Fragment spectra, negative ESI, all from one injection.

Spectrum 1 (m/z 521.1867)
(57.0345 26) [C3H5O-]
(59.0138 86) [C2H3O2-]
(71.0138 34) [C3H3O2-]
(89.0245 23) [C3H5O3-]
(111.0088 37) [C5H3O3-]
(173.0456 35) [C7H9O5-]
(197.1183 26) [C11H17O3-]
(269.1295 21)
(295.1085 46)
(313.1196 23)
(329.1381 46)
(347.1710 61) [C16H27O8- (loss of C6H6O6)]
(359.1499 29) [C20H23O6- (loss of C2H10O8)]
(373.1505 29) [C17H25O9- (loss of C5H8O5)]
(389.1361 34)
(433.1715 50) [C19H29O11- (loss of C3H4O3)]
(489.1509 36)
(521.1914 100) [C22H33O14- precursor]
Call: Ion formula probably C22H33O14-. Estimated probability 0.71. Collision energy 27.5.

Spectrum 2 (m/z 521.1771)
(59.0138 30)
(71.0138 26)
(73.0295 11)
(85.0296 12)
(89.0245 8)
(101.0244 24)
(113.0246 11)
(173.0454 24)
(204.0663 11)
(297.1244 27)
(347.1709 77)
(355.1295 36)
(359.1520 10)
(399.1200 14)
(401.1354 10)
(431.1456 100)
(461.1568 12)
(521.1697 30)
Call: Precursor loses C2H4O2 to 461.1568. Small ions: 113.0246 C5H5O3-, 101.0244 C4H5O3-, 89.0245 C3H5O3-, 85.0296 C4H5O2-, 73.0295 C3H5O2-, 71.0138 C3H3O2-, 59.0138 C2H3O2-. Ranked ion formulas (unconfirmed): C24H29N2O11-, score 0.48. Collision energy 27.5.

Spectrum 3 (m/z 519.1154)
(57.0345 9) [C3H5O-]
(59.0138 21) [C2H3O2-]
(88.9881 8) [C2HO4-]
(93.0346 10) [C6H5O-]
(151.0400 9) [C8H7O3-]
(199.0401 9) [C12H7O3-]
(227.0349 9) [C13H7O4-]
(243.0297 33) [C13H7O5-]
(255.0297 23)
(271.0247 51)
(299.0196 94)
(300.0269 36)
(311.1039 10)
(314.0432 89) [C16H10O7-•]
(315.0507 71) [C16H11O7-]
(357.1334 10)
(387.2389 9)
(519.1151 100) [C24H23O13- precursor]
Call: Tentatively isorhamnetin 3-(6''-acetylgalactoside), COc1cc(-c2oc3cc(O)cc(O)c3c(=O)c2OC2OC(COC(C)=O)C(O)C(O)C2O)ccc1O or a related isomer (C24H24O13, [M-H]-). Class: Flavonoids. Estimated probability 0.52. Collision energy 27.5.
Possible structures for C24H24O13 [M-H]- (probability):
  0.19 isorhamnetin 3-(6''-acetylgalactoside), COc1cc(-c2oc3cc(O)cc(O)c3c(=O)c2OC2OC(COC(C)=O)C(O)C(O)C2O)ccc1O
  0.81 something else

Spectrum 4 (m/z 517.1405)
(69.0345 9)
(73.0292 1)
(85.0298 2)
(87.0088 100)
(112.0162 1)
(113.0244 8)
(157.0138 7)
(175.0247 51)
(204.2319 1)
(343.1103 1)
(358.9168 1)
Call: Ranked ion formulas (unconfirmed): C18H29O17-, score 0.67; C31H21N2O6-, score 0.30. Under C18H29O17-: fragments: 175.0247 C6H7O6-, 157.0138 C6H5O5-, 113.0244 C5H5O3-, 87.0088 C3H3O3-, 69.0345 C4H5O-. Collision energy 27.5.

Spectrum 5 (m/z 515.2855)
(55.0188 2) [C3H3O-]
(59.0138 15) [C2H3O2-]
(61.9882 3)
(71.0138 40) [C3H3O2-]
(73.0295 15) [C3H5O2-]
(83.0138 5) [C4H3O2-]
(85.0295 17) [C4H5O2-]
(89.0245 11) [C3H5O3-]
(95.0139 3) [C5H3O2-]
(99.0087 6) [C4H3O3-]
(101.0244 25) [C4H5O3-]
(113.0245 15) [C5H5O3-]
(125.0246 2) [C6H5O3-]
(131.0350 2) [C5H7O4-]
(159.0298 3) [C6H7O5-]
(161.0456 15) [C6H9O5-]
(383.2436 20) [C21H35O6- (loss of C5H8O4)]
(515.2859 100) [C26H43O10- precursor]
Call: Ion C26H43O10-, likely [M-H]- of C26H44O10; structure open. Estimated probability 0.81. Collision energy 27.5.
Possible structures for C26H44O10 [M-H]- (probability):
  0.10 CC1CCC(C(C)(C)OC2OC(COC3OCC(O)C(O)C3O)C(O)C(O)C2O)CC2=C1CCC2C
  0.90 something else

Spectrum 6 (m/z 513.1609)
(59.0138 5) [C2H3O2-]
(61.9884 20)
(71.0138 6) [C3H3O2-]
(85.0659 16) [C5H9O-]
(87.0088 8) [C3H3O3-]
(113.0608 16) [C6H9O2-]
(115.0402 37) [C5H7O3-]
(119.0501 8) [C8H7O-]
(125.0244 8) [C6H5O3-]
(163.0399 11) [C9H7O3-]
(175.0612 100) [C7H11O5-]
(176.0643 4)
(177.0192 4)
(191.0557 11) [C7H11O6-]
(231.1137 3)
(271.1083 4)
(337.0924 8) [C16H17O8- (loss of C7H12O5)]
(451.1739 3)
Call: Ion formula probably C23H29O13-. Estimated probability 0.81. Collision energy 27.5.

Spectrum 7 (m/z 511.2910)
(59.0138 1)
(61.9882 3)
(111.0817 2)
(165.1284 18) [C11H17O-]
(183.1389 100) [C11H19O2-]
(184.1422 3)
(209.1182 4) [C12H17O3-]
(227.1287 16) [C12H19O4-]
(266.9477 1)
(283.1562 2)
(301.1655 11) [C15H25O6-]
(373.9470 1)
(467.3023 2)
(493.2815 2)
(511.2911 43) [C27H43O9- precursor]
Call: Ion formula probably C27H43O9-. Collision energy 27.5.

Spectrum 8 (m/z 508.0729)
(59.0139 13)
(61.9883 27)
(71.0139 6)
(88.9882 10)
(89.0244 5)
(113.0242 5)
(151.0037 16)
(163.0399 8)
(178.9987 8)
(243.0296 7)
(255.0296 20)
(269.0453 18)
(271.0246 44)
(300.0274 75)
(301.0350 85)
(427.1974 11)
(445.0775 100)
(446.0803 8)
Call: Ranked ion formulas (unconfirmed): C21H18NO14-, score 0.85. Under C21H18NO14-: fragment formulas: 301.0350 C15H9O7-, 269.0453 C15H9O5-, 243.0296 C13H7O5-, 163.0399 C9H7O3-, 113.0242 C5H5O3-, 89.0244 C3H5O3-, 88.9882 C2HO4-, 71.0139 C3H3O2-, 59.0139 C2H3O2-. Collision energy 27.5.

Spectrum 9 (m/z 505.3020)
(59.0138 3)
(87.0087 2)
(88.9881 2)
(93.0344 3)
(111.0453 3)
(127.1128 4) [C8H15O-]
(143.1078 2)
(155.0349 3)
(157.1237 2)
(171.1027 4)
(173.0455 9) [C7H9O5-]
(185.1182 3)
(313.2385 6) [C18H33O4- (loss of C7H12O6)]
(329.2328 5)
(331.2487 100) [C18H35O5- (loss of C7H10O5)]
(332.2523 6)
(373.2592 6) [C20H37O6- (loss of C5H8O4)]
(505.3021 34) [C25H45O10- precursor]
Call: Ion formula probably C25H45O10-. Estimated probability 0.57. Collision energy 27.5.

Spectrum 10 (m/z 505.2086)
(59.0139 8) [C2H3O2-]
(61.9883 4)
(87.0087 4) [C3H3O3-]
(93.0346 13) [C6H5O-]
(111.0452 8) [C6H7O2-]
(119.0503 24) [C8H7O-]
(137.0246 10) [C7H5O3-]
(145.0295 18) [C9H5O2-]
(155.0350 19) [C7H7O4-]
(163.0402 26) [C9H7O3-]
(171.1031 4)
(173.0455 30) [C7H9O5-]
(185.1183 69) [C10H17O3-]
(319.0821 18) [C16H15O7- (loss of C10H18O3)]
(341.1603 29) [C17H25O7- (loss of C9H8O3)]
(373.2594 100)
(374.2620 4)
(505.2081 31) [C26H33O10- precursor]
Call: Ion formula probably C26H33O10-. Estimated probability 0.58. Collision energy 27.5.

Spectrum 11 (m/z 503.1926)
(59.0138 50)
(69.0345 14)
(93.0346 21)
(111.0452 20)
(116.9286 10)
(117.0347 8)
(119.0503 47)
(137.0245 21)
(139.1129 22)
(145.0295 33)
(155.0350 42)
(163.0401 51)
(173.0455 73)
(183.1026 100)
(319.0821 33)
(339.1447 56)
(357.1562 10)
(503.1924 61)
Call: Ranked ion formulas (unconfirmed): C26H31O10-, score 0.90. If right, neutral C26H32O10, [M-H]-. Under C26H31O10-: fragments: 357.1562 C17H25O8-, 339.1447 C17H23O7-, 319.0821 C16H15O7-, 183.1026 C10H15O3-, 173.0455 C7H9O5-, 163.0401 C9H7O3-, 155.0350 C7H7O4-, 145.0295 C9H5O2-, 139.1129 C9H15O-, 137.0245 C7H5O3-, 119.0503 C8H7O-, 117.0347 C8H5O-, 111.0452 C6H7O2-, 93.0346 C6H5O-, 69.0345 C4H5O-, 59.0138 C2H3O2-. Collision energy 27.5.

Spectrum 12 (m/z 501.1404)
(59.0138 5) [C2H3O2-]
(61.9883 2)
(71.0137 2)
(85.0295 14) [C4H5O2-]
(87.0089 3)
(93.0346 11) [C6H5O-]
(119.0503 13) [C8H7O-]
(127.0403 2)
(143.0501 5) [C10H7O-]
(150.0323 2)
(163.0401 10) [C9H7O3-]
(165.0557 2)
(173.0452 7) [C7H9O5-]
(191.0561 100) [C7H11O6-]
(237.0923 2)
(265.0870 7) [C17H13O3-]
(327.0872 43) [C18H15O6- (loss of C7H10O5)]
(328.0912 2)
Call: Ion C25H25O11-, likely [M-H]- of C25H26O11; structure open. Estimated probability 0.89. Collision energy 27.5.
Possible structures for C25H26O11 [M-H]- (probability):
  0.15 O=C(O)C1C(c2ccc(O)cc2)C(C(=O)OC2CC(O)(C(=O)O)CC(O)C2O)C1c1ccc(O)cc1 (in silico)
  0.85 something else

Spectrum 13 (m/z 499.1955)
(59.0138 100) [C2H3O2-]
(61.9883 22)
(71.0137 5) [C3H3O2-]
(80.9168 2)
(85.0295 4) [C4H5O2-]
(89.0246 3)
(93.0347 2)
(101.0244 2)
(119.0502 2)
(125.0244 3)
(163.0400 2)
(165.1284 4)
(183.1389 74) [C11H19O2-]
(184.1417 2)
(209.1180 2)
(227.1288 4)
(301.1658 87) [C15H25O6- (loss of C6H11ClO5)]
(302.1686 4)
Call: Ion formula probably C21H36ClO11-. Estimated probability 0.81. Collision energy 27.5.

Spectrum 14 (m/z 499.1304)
(59.0137 7) [C2H3O2-]
(69.0346 37) [C4H5O-]
(71.0138 11) [C3H3O2-]
(85.0295 26) [C4H5O2-]
(89.0246 6) [C3H5O3-]
(93.0345 5) [C6H5O-]
(101.0243 3)
(111.0089 11) [C5H3O3-]
(112.0167 36) [C5H4O3-•]
(113.0245 42) [C5H5O3-]
(119.0503 15) [C8H7O-]
(157.0142 100) [C6H5O5-]
(158.0459 10)
(163.0400 16) [C9H7O3-]
(173.0458 11) [C7H9O5-]
(179.0557 4)
(191.0558 3)
(341.1084 19)
Call: Ion C18H27O16-, likely [M-H]- of C18H28O16; structure open. Estimated probability 0.81. Collision energy 27.5.
Possible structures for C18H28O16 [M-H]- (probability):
  0.05 O=C(O)C1=CC(O)C(O)C(OC2C(CO)OC(OC3(CO)OC(CO)C(O)C3O)C(O)C2O)O1 (in silico)
  0.05 O=C1OC(C(O)CO)C(OC2OC(CO)C(OC3OC(CO)C(O)C(O)C3O)C(O)C2O)=C1O
  0.03 O=C(O)C1=CC(O)C(O)C(OC2C(OC3C(O)C(O)OC(CO)C3O)OC(CO)C(O)C2O)O1 (in silico)
  0.87 something else

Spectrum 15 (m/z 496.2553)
(61.9883 100)
(183.1400 1)
(209.1190 3)
(210.1225 3)
(211.1338 6) [C12H19O3-]
(212.1369 4)
Call: Ion formula probably C25H38NO9-. Estimated probability 0.56. Collision energy 27.5.

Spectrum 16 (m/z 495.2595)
(57.0194 1)
(59.0137 2)
(61.9883 12)
(83.0505 2)
(93.1241 1)
(104.9276 2)
(123.0817 13) [C8H11O-]
(135.0814 2)
(173.0978 2)
(175.1492 2)
(209.1177 2)
(211.1335 5) [C12H19O3-]
(269.1908 9) [C19H25O-]
(271.2069 3)
(289.1404 1)
(308.9731 1)
(315.1963 100) [C20H27O3- (loss of C6H12O6)]
(316.2000 6)
Call: Ion formula probably C26H39O9-. Estimated probability 0.61. Collision energy 27.5.

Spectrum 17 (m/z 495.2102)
(59.0137 8) [C2H3O2-]
(60.9930 16) [CHO3-]
(61.9883 7)
(71.0138 3)
(73.0293 2)
(85.0294 2)
(87.0087 6) [C3H3O3-]
(88.0037 2)
(88.9880 100) [C2HO4-]
(89.0244 23) [C3H5O3-]
(96.9600 3)
(99.0087 8) [C4H3O3-]
(101.0246 2)
(125.0244 2)
(149.0455 6) [C5H9O5-]
(167.0347 4) [C8H7O4-]
(173.0454 2)
(191.0566 4)
Call: Ion formula probably C21H35O13-. Estimated probability 0.66. Collision energy 27.5.

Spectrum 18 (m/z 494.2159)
(59.0137 1)
(61.9884 5)
(78.9590 42) [O3P-]
(96.9697 5) [H2O4P-]
(150.9800 1)
(152.9958 100) [C3H6O5P-]
(171.0063 4)
(277.2185 1)
(431.1638 2)
(431.2197 26)
(432.2227 2)
Call: Ion C21H37NO10P-, likely [M-H]- of C21H38NO10P; structure open. Class: Glycerophospholipids. Estimated probability 0.83. Collision energy 27.5.

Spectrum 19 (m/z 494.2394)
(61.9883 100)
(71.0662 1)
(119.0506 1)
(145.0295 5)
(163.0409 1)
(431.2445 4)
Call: Ranked ion formulas (unconfirmed): C25H36NO9-, score 0.89. Collision energy 27.5.

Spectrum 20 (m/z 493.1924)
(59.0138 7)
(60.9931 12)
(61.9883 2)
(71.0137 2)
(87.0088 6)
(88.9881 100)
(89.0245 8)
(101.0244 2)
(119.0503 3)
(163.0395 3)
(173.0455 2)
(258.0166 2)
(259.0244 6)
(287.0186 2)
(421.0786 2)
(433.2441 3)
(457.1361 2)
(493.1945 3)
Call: Small ions: 89.0245 C3H5O3-, 87.0088 C3H3O3-, 59.0138 C2H3O2-. Collision energy 27.5.

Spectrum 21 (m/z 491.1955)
(59.0138 3)
(71.0138 1)
(85.0295 1)
(96.9602 1)
(120.9966 100) [C3H5O3S-]
(300.0274 7)
(315.0510 9)
(491.1934 5) [C22H35O10S- precursor]
Call: Ion C22H35O10S-, likely [M-H]- of C22H36O10S; structure open. Estimated probability 0.81. Collision energy 27.5.

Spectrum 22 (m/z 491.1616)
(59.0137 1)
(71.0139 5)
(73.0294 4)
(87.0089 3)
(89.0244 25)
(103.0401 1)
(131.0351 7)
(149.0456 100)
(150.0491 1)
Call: Small ions: 149.0456 C5H9O5-, 131.0351 C5H7O4-, 89.0244 C3H5O3-. Commonly read as 89.0244 (lactate), though other structures fit. Ranked ion formulas (unconfirmed): C30H23N2O5-, score 0.31. Collision energy 27.5.

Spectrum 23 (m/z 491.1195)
(59.0138 4) [C2H3O2-]
(226.0274 8)
(242.0219 5)
(270.0168 23)
(281.0458 5) [C16H9O5-]
(282.0525 4)
(285.0403 60) [C15H9O6-]
(286.0431 3)
(299.0196 8)
(309.0405 4) [C17H9O6- (loss of C6H14O6)]
(313.0353 100) [C16H9O7- (loss of C7H14O5)]
(314.0422 20)
(327.0507 9) [C17H11O7- (loss of C6H12O5)]
(328.0584 47) [C17H12O7-•]
(329.0664 69) [C17H13O7- (loss of C6H10O5)]
(330.0696 3)
(371.0767 5)
(491.1194 94) [C23H23O12- precursor]
Call: Tentatively Betuletrin, COc1cc2oc(-c3ccc(O)cc3)c(OC3OC(CO)C(O)C(O)C3O)c(=O)c2c(O)c1OC or a related isomer (C23H24O12, [M-H]-). Class: Flavonoids. Estimated probability 0.51. Collision energy 27.5.

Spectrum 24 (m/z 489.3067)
(57.0330 1)
(59.0122 3)
(59.0155 2)
(61.9868 1)
(61.9901 1)
(135.0435 1)
(179.0320 2)
(185.1158 2)
(297.2416 1)
(309.2430 1)
(311.2228 1)
(327.2536 12)
(328.2591 1)
(339.2535 3)
(357.2645 100) [C20H37O5- (loss of C5H8O4)]
(358.2681 7)
(489.3102 16) [C25H45O9- precursor]
Call: Ion formula probably C25H45O9-. Estimated probability 0.75. Collision energy 27.5.

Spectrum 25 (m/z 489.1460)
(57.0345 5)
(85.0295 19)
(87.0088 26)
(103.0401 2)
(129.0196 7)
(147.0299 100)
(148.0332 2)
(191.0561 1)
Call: Small ions: 147.0299 C5H7O5-, 129.0196 C5H5O4-, 87.0088 C3H3O3-, 85.0295 C4H5O2-. Ranked ion formulas (unconfirmed): C30H21N2O5-, score 0.39. Collision energy 27.5.

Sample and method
Species named by the depositors: Biancaea decapetala
MS platform: Q Exactive
Study: Reference metabolome of Biancaea decapetala, several tissues, redundant spectra removed
